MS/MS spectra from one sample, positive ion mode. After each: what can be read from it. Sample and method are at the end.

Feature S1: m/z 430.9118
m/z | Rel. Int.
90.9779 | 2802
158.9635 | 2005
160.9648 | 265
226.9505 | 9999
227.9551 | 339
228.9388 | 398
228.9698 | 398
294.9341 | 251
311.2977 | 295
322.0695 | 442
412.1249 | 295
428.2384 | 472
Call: Likely inorganic or metal-containing ion. (p = 0.80). It comes off at 876 s.

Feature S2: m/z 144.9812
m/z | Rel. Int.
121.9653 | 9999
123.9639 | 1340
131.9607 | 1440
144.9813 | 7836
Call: Likely inorganic or metal-containing ion. (p = 0.80). It comes off at 877 s.

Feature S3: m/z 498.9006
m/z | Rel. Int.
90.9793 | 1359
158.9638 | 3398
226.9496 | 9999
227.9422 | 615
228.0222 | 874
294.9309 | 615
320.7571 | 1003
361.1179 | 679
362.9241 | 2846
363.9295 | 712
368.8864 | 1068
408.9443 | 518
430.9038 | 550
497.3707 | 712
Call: Likely inorganic or metal-containing ion. (p = 0.80). It comes off at 877 s.

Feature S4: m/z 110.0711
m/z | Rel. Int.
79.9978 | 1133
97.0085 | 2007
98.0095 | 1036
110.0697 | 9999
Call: Tentative composition C5H8N3+. It comes off at 878 s.

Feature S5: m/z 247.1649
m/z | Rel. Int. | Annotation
107.0601 | 592 | C6H7N2+
124.0625 | 697 | 
124.0864 | 9999 | C6H10N3+
125.0839 | 975 | 
135.9738 | 732 | 
148.0861 | 1742 | C8H10N3+
173.9754 | 418 | 
199.9850 | 662 | 
206.1415 | 1498 | 
212.1115 | 767 | 
247.1670 | 1498 | C12H19N6+ precursor
Call: Composition C12H19N6+; not identified further. A better scan would help confirm this. (p = 0.97). It comes off at 878 s.

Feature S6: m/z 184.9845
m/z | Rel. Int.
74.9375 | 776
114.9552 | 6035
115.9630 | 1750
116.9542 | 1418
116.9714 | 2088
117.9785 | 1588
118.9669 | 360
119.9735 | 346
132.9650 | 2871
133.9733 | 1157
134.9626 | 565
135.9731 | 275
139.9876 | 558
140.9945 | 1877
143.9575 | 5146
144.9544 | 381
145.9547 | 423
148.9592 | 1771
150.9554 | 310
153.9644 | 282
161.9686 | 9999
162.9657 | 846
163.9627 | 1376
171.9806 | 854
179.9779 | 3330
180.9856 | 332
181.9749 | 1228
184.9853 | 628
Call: Likely inorganic or metal-containing ion. (p = 0.80). It comes off at 880 s.

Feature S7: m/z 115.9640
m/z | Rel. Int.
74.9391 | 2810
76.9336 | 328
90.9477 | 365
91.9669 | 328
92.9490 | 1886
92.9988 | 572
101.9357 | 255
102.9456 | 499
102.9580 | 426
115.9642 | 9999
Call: Likely inorganic or metal-containing ion. A better scan would help confirm this. (p = 0.68). It comes off at 881 s.

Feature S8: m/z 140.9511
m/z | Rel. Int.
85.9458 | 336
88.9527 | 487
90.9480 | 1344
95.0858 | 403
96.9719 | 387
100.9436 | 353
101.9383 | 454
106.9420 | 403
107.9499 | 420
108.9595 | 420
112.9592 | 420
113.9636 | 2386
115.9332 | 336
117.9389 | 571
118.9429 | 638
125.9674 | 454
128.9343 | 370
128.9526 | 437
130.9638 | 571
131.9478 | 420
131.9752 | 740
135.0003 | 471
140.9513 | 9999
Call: Likely inorganic or metal-containing ion. A better scan would help confirm this. (p = 0.68). It comes off at 884 s.

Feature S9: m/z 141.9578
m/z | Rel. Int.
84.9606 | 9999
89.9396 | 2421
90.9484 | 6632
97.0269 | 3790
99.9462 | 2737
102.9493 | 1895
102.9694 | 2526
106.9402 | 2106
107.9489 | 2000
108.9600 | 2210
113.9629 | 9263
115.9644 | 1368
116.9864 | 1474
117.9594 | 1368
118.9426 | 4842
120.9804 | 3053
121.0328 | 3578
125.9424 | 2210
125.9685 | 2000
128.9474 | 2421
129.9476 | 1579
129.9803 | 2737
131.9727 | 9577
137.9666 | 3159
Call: Likely inorganic or metal-containing ion. A better scan would help confirm this. (p = 0.78). It comes off at 886 s.

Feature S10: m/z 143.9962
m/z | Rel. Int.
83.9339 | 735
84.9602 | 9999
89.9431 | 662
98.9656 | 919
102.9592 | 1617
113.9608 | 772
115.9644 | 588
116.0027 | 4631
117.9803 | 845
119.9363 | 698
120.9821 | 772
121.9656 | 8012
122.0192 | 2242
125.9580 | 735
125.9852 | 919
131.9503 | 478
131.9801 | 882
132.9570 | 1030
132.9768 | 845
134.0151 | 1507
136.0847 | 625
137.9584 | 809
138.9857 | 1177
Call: Likely inorganic or metal-containing ion. A better scan would help confirm this. (p = 0.78). It comes off at 888 s.

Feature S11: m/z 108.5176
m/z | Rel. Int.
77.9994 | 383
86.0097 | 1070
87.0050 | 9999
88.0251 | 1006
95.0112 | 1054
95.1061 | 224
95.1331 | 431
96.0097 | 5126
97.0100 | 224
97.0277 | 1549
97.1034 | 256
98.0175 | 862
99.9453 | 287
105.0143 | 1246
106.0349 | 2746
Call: Likely inorganic or metal-containing ion. A better scan would help confirm this. (p = 0.74). It comes off at 890 s.

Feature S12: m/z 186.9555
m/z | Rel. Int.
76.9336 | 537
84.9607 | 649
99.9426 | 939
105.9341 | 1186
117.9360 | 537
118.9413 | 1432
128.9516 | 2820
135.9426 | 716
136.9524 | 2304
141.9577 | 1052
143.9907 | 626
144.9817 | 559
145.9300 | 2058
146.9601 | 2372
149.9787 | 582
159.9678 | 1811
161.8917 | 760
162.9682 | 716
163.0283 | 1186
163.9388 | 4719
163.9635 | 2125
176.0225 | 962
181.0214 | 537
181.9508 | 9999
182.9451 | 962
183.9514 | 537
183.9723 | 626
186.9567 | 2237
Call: Likely inorganic or metal-containing ion. (p = 0.80). It comes off at 890 s.

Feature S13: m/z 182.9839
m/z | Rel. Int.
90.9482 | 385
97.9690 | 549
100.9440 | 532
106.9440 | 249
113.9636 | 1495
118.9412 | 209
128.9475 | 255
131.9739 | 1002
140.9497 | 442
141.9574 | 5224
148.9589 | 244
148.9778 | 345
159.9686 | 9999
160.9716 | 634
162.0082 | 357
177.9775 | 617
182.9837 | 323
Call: Likely inorganic or metal-containing ion. (p = 0.80). It comes off at 892 s.

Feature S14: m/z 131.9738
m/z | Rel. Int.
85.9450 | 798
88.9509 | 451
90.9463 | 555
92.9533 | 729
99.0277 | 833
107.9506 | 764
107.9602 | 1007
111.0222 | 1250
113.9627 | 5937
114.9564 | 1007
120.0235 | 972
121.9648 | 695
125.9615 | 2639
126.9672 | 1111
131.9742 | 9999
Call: Likely iron adduct ion: FeC2H6NO2+. A better scan would help confirm this. (p = 0.95). It comes off at 893 s.

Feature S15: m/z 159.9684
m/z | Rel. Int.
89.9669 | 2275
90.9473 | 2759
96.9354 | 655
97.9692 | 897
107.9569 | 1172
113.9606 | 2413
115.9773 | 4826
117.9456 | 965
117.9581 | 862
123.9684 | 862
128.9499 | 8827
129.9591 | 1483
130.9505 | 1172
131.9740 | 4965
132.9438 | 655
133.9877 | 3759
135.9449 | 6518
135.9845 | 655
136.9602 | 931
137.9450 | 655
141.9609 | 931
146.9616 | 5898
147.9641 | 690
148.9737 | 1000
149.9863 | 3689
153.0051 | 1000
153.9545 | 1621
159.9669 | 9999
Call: Likely inorganic or metal-containing ion. (p = 0.80). It comes off at 893 s.

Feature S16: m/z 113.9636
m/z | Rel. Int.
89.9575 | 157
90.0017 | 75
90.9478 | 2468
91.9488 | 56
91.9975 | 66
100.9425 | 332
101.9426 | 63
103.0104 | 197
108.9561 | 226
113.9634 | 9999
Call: Likely inorganic or metal-containing ion. (p = 0.80). It comes off at 895 s.

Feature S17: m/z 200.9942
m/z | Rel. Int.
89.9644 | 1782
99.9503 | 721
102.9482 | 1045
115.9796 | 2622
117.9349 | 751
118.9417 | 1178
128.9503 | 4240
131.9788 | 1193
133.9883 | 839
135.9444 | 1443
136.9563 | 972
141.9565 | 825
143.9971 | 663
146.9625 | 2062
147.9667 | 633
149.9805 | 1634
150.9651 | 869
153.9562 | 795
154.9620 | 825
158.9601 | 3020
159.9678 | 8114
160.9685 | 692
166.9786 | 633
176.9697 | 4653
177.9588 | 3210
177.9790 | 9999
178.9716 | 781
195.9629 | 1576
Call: Likely inorganic or metal-containing ion. (p = 0.80). It comes off at 896 s.

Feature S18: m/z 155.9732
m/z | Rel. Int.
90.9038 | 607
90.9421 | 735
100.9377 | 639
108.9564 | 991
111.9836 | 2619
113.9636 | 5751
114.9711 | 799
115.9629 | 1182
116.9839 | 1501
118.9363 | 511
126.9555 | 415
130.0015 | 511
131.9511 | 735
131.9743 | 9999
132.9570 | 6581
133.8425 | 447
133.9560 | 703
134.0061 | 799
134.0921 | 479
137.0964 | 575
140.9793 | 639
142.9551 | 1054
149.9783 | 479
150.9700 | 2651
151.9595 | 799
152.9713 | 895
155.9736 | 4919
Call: Likely inorganic or metal-containing ion. (p = 0.80). It comes off at 897 s.

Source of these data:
Organism: Citrus sinensis
Acquired on: maXis 4G
Extract: ethanol (100%)
Material: leaf
Title: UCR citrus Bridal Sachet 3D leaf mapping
Tags: citrus, orange, HLB, greening, leaf
Accession: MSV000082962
